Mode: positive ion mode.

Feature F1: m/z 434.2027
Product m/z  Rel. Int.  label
57.0343  0.033
75.0447  0.051  C3H7O2+
85.0290  0.051  C4H5O2+
119.0493  0.024
121.0651  0.021
131.0492  0.623  C9H7O+
137.0599  0.062  C8H9O2+
145.0494  0.025
148.0520  0.047
151.0752  0.048  C9H11O2+
161.0595  0.037
163.0753  1.000  C10H11O2+
166.0624  0.057
179.0703  0.067  C10H11O3+
181.0859  0.465  C10H13O3+
201.0907  0.021
207.1020  0.024
219.1019  0.038
237.1122  0.180  C13H17O4+
255.1226  0.646  C13H19O5+
Result: [M+NH4]+ of C19H28O10; a weak lead is COc1cc(C=CCO)ccc1OC(CO)COC1OC(CO)C(O)C(O)C1O or something close to it. RT = 3.6 min.
Possible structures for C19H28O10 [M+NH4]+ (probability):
  28% COc1cc(C=CCO)ccc1OC(CO)COC1OC(CO)C(O)C(O)C1O
  13% COc1cc(C=CCOC(CO)COC2OC(CO)C(O)C(O)C2O)ccc1O
  59% none of these

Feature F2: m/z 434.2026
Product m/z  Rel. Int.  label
57.0344  0.043  C3H5O+
64.0256  0.024
75.0449  0.037
85.0289  0.045  C4H5O2+
120.9593  0.023
127.0385  0.025
131.0492  0.590  C9H7O+
137.0600  0.071  C8H9O2+
145.0498  0.025
148.0507  0.035
151.0754  0.045  C9H11O2+
161.0597  0.030
163.0754  1.000  C10H11O2+
166.0627  0.057
179.0700  0.062  C10H11O3+
181.0860  0.423  C10H13O3+
216.9166  0.027
218.0288  0.026
219.1021  0.058  C13H15O3+
237.1130  0.157  C13H17O4+
255.1227  0.684  C13H19O5+
Result: [M+NH4]+ of C19H28O10; a weak lead is COc1cc(C=CCO)ccc1OC(CO)COC1OC(CO)C(O)C(O)C1O or something close to it. RT = 3.6 min.
Possible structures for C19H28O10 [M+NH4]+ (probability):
  28% COc1cc(C=CCO)ccc1OC(CO)COC1OC(CO)C(O)C(O)C1O
  13% COc1cc(C=CCOC(CO)COC2OC(CO)C(O)C(O)C2O)ccc1O
  59% none of these

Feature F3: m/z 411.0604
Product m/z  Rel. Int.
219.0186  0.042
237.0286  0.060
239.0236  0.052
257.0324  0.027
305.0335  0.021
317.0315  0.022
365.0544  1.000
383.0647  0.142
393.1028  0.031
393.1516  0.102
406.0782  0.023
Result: Neutral losses: CO to 383.0647, CH2O2 to 365.0544. Candidate ion formulas, none certain: C15H15N4O8S+ (score 0.71, explains 70%). If right, neutral C15H14N4O8S, [M+H]+. Assuming C15H15N4O8S+: fragment formulas: 383.0647 C14H15N4O7S+, 365.0544 C14H13N4O6S+, 239.0236 C8H7N4O3S+. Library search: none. RT = 3.7 min

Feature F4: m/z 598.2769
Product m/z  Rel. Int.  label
62.0821  0.015
88.0648  0.017
155.1178  0.060  C8H15N2O+
172.1444  0.127  C8H18N3O+
198.1225  0.023
259.8532  0.018
265.0857  0.144  C17H13O3+
275.2548  0.016
307.2361  0.018
348.1203  0.030  C16H18N3O6+
426.0354  0.019
436.2235  0.104  C25H30N3O4+
483.2176  0.018  C29H29N3O4+•
510.1767  0.022  C27H28NO9+ (C4H12N2 lost)
598.2758  1.000  precursor
Result: [M+H]+ of C31H39N3O9; a weak lead is O=C1C=Cc2ccc(OC3OC(CO)C(O)C(O)C3O)c(c2)Oc2ccc(cc2)C=CC(=O)NCCCNCCCCN1 or something close to it. RT = 3.7 min.
Possible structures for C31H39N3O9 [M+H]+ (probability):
  36% O=C1C=Cc2ccc(OC3OC(CO)C(O)C(O)C3O)c(c2)Oc2ccc(cc2)C=CC(=O)NCCCNCCCCN1
  5% O=C1C=Cc2ccc(cc2)Oc2cc(ccc2OC2OC(CO)C(O)C(O)C2O)C=CC(=O)NCCCNCCCCN1 (in silico)
  59% none of these

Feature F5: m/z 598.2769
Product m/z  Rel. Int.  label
72.0815  0.008  C4H10N+
112.9457  0.008
155.1178  0.060  C8H15N2O+
172.1444  0.135  C8H18N3O+
198.1240  0.029  C9H16N3O2+
237.0906  0.009  C16H13O2+
265.0857  0.142  C17H13O3+
348.1221  0.042  C21H18NO4+
436.2224  0.071  C25H30N3O4+
510.1768  0.022  C27H28NO9+ (C4H12N2 lost)
598.2759  1.000  precursor
Result: [M+H]+ of C31H39N3O9; a weak lead is O=C1C=Cc2ccc(OC3OC(CO)C(O)C(O)C3O)c(c2)Oc2ccc(cc2)C=CC(=O)NCCCNCCCCN1 or something close to it. Likely class: Organooxygen compounds. RT = 3.7 min.
Possible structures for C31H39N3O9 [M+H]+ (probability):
  37% O=C1C=Cc2ccc(OC3OC(CO)C(O)C(O)C3O)c(c2)Oc2ccc(cc2)C=CC(=O)NCCCNCCCCN1
  5% O=C1C=Cc2ccc(cc2)Oc2cc(ccc2OC2OC(CO)C(O)C(O)C2O)C=CC(=O)NCCCNCCCCN1 (in silico)
  58% none of these

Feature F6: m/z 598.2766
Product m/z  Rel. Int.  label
106.9339  0.007
155.1176  0.048  C8H15N2O+
172.1444  0.127  C8H18N3O+
198.1238  0.028  C9H16N3O2+
226.0863  0.013  C14H12NO2+
265.0858  0.141  C17H13O3+
348.1230  0.039  C21H18NO4+
419.1986  0.008  C25H27N2O4+
436.2231  0.078  C25H30N3O4+
510.1779  0.026  C27H28NO9+ (C4H12N2 lost)
598.2760  1.000  precursor
Result: [M+H]+ of C31H39N3O9; a weak lead is O=C1C=Cc2ccc(OC3OC(CO)C(O)C(O)C3O)c(c2)Oc2ccc(cc2)C=CC(=O)NCCCNCCCCN1 or something close to it. RT = 3.7 min.
Possible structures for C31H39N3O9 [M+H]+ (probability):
  37% O=C1C=Cc2ccc(OC3OC(CO)C(O)C(O)C3O)c(c2)Oc2ccc(cc2)C=CC(=O)NCCCNCCCCN1
  5% O=C1C=Cc2ccc(cc2)Oc2cc(ccc2OC2OC(CO)C(O)C(O)C2O)C=CC(=O)NCCCNCCCCN1 (in silico)
  58% none of these

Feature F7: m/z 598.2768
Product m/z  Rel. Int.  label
147.1444  0.017
155.1181  0.058  C8H15N2O+
172.1444  0.139  C8H18N3O+
202.1807  0.017  C11H24NO2+
265.0857  0.123  C17H13O3+
348.1239  0.036  C21H18NO4+
436.2232  0.071  C25H30N3O4+
525.1022  0.021
598.2758  1.000  precursor
Result: [M+H]+ of C31H39N3O9; a weak lead is O=C1C=Cc2ccc(OC3OC(CO)C(O)C(O)C3O)c(c2)Oc2ccc(cc2)C=CC(=O)NCCCNCCCCN1 or something close to it. RT = 3.7 min.
Possible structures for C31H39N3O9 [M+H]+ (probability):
  36% O=C1C=Cc2ccc(OC3OC(CO)C(O)C(O)C3O)c(c2)Oc2ccc(cc2)C=CC(=O)NCCCNCCCCN1
  5% O=C1C=Cc2ccc(cc2)Oc2cc(ccc2OC2OC(CO)C(O)C(O)C2O)C=CC(=O)NCCCNCCCCN1 (in silico)
  59% none of these

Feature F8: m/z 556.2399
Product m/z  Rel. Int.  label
85.0290  0.084  C4H5O2+
119.0493  0.166  C8H7O+
131.0492  0.675  C9H7O+
133.0650  0.078  C9H9O+
137.0597  0.821  C8H9O2+
147.0439  0.094  C9H7O2+
149.0597  0.063  C9H9O2+
151.0753  0.326  C9H11O2+
161.0596  1.000  C10H9O2+
163.0752  0.738  C10H11O2+
165.0552  0.090  C9H9O3+
175.0758  0.245  C11H11O2+
179.0704  0.374  C10H11O3+
187.0753  0.207  C12H11O2+
189.0912  0.054  C12H13O2+
190.1226  0.052  C12H16NO+
205.0864  0.193  C12H13O3+
217.0892  0.056
235.0961  0.065  C13H15O4+
279.1025  0.057  C18H15O3+
291.1020  0.081  C19H15O3+
309.1117  0.150
311.1268  0.313
323.1274  0.136
329.1358  0.080
341.1367  0.136
359.1495  0.055  C20H23O6+
451.3148  0.058
Result: [M+NH4]+ of C26H34O12; a weak lead is COc1cc(C(OC2OC(CO)C(O)C(O)C2O)C(CO)Oc2ccc(C=CCO)cc2OC)ccc1O or something close to it. RT = 3.8 min.
Possible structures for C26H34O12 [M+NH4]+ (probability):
  30% Citrusin A, COc1cc(C=CCO)ccc1OC(CO)C(O)c1ccc(OC2OC(CO)C(O)C(O)C2O)c(OC)c1
  13% COc1ccc(C(OC2OC(CO)C(O)C(O)C2O)C(CO)Oc2ccc(C=CCO)cc2OC)cc1O
  11% COc1cc(C(OC2OC(CO)C(O)C(O)C2O)C(CO)Oc2ccc(C=CCO)cc2OC)ccc1O
  7% COc1cc(C(O)C(CO)Oc2ccc(C=CCOC3OC(CO)C(O)C(O)C3O)cc2OC)ccc1O
  7% COc1cc(C(O)C(COC2OC(CO)C(O)C(O)C2O)Oc2ccc(C=CCO)cc2OC)ccc1O
  32% none of these

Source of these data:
Source: Capparis spinosa
Instrument: Orbitrap Fusion
Sample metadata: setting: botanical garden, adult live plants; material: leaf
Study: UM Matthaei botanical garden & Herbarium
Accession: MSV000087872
